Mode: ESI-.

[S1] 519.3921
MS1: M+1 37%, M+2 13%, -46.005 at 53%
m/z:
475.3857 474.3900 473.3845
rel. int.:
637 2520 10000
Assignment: Ion formula probably C28H55O8-. Elutes at 615 s.
Peaks: 473.3845: C27H53O6- (CH2O2 lost)

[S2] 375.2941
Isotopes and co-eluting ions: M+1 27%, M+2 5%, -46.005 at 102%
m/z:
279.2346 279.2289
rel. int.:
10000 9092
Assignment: Ion formula probably C21H43O3S-. Another ion of the same compound would help confirm this. Elutes at 615 s.

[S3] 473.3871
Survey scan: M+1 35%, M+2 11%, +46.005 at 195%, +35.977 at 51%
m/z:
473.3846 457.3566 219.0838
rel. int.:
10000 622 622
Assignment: Ion formula probably C27H53O6-. This scan alone may not settle the call. Elutes at 619 s.

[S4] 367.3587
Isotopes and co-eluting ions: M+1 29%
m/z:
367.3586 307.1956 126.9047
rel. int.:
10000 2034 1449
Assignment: Ion formula probably C24H47O2-. This scan alone may not settle the call. Elutes at 620 s.

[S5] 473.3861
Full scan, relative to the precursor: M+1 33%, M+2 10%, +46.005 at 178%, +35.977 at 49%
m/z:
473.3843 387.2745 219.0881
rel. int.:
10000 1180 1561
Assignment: Ion formula probably C27H53O6-. This scan alone may not settle the call. Elutes at 622 s.
Peaks: 219.0881: C9H15O6-; 387.2745: C21H39O6- (C6H14 lost); 473.3843: precursor

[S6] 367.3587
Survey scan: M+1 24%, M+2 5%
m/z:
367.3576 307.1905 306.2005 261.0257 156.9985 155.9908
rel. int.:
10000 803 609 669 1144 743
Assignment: Ion formula probably C24H47O2-. Elutes at 626 s.

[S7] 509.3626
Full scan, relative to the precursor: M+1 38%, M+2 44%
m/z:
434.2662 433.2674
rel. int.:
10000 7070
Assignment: Ion formula probably C27H54ClO6-. Another ion of the same compound would help confirm this. Much of the strong signal is not assigned to this ion. Elutes at 626 s.

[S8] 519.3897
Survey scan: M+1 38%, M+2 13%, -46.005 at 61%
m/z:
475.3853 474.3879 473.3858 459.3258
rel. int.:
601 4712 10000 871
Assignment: Ion formula C28H55O8-; adduct and structure open. This scan alone may not settle the call. Elutes at 628 s.
Peaks: 473.3858: C27H53O6- (CH2O2 lost)

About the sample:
Species: Asparagopsis taxiformis
Instrument: Bruker timsTOF
Sampling year: 2023
Time: Winter
Material: gametophyte thalli
Sample: chromatography: Reversed phase; Phenomenex Kinetex C18 (50 x 2.1mm,1.7um)
Project: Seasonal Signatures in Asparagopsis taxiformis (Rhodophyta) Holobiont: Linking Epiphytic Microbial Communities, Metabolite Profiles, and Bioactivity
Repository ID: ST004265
